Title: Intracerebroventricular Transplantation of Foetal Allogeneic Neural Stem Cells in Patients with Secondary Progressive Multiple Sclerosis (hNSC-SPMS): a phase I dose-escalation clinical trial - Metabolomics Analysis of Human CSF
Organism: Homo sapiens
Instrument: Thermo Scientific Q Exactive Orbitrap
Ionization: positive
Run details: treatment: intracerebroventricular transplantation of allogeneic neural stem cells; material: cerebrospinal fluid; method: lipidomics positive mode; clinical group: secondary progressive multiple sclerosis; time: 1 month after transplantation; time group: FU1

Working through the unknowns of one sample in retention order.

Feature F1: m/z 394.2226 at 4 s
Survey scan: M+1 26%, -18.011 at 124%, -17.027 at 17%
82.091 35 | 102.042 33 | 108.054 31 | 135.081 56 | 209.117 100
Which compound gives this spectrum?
Likely Bisphenol A bis(2,3-dihydroxypropyl) ether, CC(C)(c1ccc(OCC(O)CO)cc1)c1ccc(OCC(O)CO)cc1 (C21H28O6, [M+NH4]+). Class: Benzene and substituted derivatives. Confidence 0.81.
Fragment ions: m/z 135.081 C9H11O+; m/z 209.117 C12H17O3+ (*C(C)(C)c1ccc(OCC(O)CO)cc1)
Candidates for C21H28O6 [M+NH4]+, with the chance of each: Bisphenol A bis(2,3-dihydroxypropyl) ether, CC(C)(c1ccc(OCC(O)CO)cc1)c1ccc(OCC(O)CO)cc1: 81%; CC(C)(c1ccc(OCCOCO)cc1)c1ccc(OCCOCO)cc1: 5%; not listed: 14%

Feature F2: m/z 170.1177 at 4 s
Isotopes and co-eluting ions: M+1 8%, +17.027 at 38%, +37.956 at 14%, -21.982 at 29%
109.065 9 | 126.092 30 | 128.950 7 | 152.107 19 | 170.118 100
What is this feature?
Likely formula C9H15NO2 ([M+H]+, ion C9H16NO2+). Confidence 0.73.
Fragment ions: m/z 109.065 C7H9O+ (loss of C2H7NO); m/z 126.092 C7H12NO+ (loss of C2H4O); m/z 152.107 C9H14NO+ (loss of H2O); m/z 170.118 precursor

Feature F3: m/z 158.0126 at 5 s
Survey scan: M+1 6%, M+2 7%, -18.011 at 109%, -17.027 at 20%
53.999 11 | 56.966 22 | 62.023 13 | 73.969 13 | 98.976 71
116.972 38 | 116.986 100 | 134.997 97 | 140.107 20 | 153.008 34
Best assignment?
Likely inorganic or metal-containing ion. Confidence 0.80.

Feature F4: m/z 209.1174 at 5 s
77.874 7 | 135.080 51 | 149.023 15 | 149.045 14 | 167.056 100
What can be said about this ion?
Best ion formula, uncertain: C12H17O3+. Possibly formed in the source. Much of the strong signal is not assigned to this ion. The spectrum may be mixed.

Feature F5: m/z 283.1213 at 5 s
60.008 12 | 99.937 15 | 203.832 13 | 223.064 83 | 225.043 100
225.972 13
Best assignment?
Likely siloxane background ion. This scan alone may not settle the call. Confidence 0.93. The spectrum may be mixed.

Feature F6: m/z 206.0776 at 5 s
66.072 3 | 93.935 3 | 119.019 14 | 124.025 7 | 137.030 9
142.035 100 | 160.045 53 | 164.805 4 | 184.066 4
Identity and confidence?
Probably not a sample metabolite as such: magnesium adduct ion, MgC8H12N3O2+. Confidence 0.63. The spectrum may be mixed.

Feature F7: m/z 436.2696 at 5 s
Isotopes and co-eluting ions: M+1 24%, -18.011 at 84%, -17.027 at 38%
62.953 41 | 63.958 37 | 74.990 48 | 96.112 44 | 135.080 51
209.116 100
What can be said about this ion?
Best ion formula, uncertain: C24H38NO6+. This scan alone may not settle the call. Much of the strong signal is not assigned to this ion.

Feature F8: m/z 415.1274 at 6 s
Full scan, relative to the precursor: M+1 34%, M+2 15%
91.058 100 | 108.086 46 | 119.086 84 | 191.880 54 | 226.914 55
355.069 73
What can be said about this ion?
Likely siloxane background ion. This scan alone may not settle the call. Confidence 0.93.

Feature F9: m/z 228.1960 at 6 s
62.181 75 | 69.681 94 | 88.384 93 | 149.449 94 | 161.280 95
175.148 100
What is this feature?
Composition C13H26NO2+; not identified further. This scan alone may not settle the call. Much of the strong signal is not assigned to this ion. The spectrum may be mixed.

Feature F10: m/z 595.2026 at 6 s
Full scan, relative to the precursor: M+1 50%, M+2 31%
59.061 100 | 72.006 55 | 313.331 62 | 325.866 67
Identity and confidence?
Best ion formula, uncertain: C28H28N8NaO6+. Confidence 0.54.
Fragment ions: m/z 59.061 C2H7N2+

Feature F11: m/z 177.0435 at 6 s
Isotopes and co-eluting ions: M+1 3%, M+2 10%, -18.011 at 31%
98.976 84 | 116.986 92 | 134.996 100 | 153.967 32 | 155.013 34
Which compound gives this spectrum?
Probably not a sample metabolite as such: calcium adduct ion, CaC5H13O4+. Confidence 0.82.

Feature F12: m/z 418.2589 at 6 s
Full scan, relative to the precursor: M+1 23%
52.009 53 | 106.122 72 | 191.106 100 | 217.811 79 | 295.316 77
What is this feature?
Best ion formula, uncertain: C24H36NO5+. Much of the strong signal is not assigned to this ion.

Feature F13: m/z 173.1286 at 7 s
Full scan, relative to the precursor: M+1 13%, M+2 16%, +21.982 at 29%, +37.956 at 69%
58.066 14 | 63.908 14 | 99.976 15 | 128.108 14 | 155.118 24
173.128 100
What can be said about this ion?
Best ion formula, uncertain: C8H17N2O2+. Confidence 0.89.
Fragment ions: m/z 58.066 C3H8N+ (loss of C5H9NO2); m/z 128.108 C7H14NO+ (loss of CH3NO); m/z 155.118 C8H15N2O+ (loss of H2O); m/z 173.128 precursor

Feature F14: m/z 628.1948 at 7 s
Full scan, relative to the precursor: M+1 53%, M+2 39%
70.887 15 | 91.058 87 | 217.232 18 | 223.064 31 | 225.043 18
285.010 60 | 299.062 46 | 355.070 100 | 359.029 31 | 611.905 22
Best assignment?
Likely siloxane background ion. Confidence 0.95.

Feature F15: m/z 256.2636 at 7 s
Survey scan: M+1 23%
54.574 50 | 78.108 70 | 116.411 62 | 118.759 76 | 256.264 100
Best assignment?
Best ion formula, uncertain: C16H34NO+. This scan alone may not settle the call. Much of the strong signal is not assigned to this ion.

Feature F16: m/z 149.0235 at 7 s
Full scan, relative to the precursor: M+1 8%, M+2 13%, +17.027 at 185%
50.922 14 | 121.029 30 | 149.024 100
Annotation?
Composition C8H5O3+; not identified further. This scan alone may not settle the call. Confidence 0.98.
Fragment ions: m/z 121.029 C7H5O2+ (loss of CO); m/z 149.024 precursor
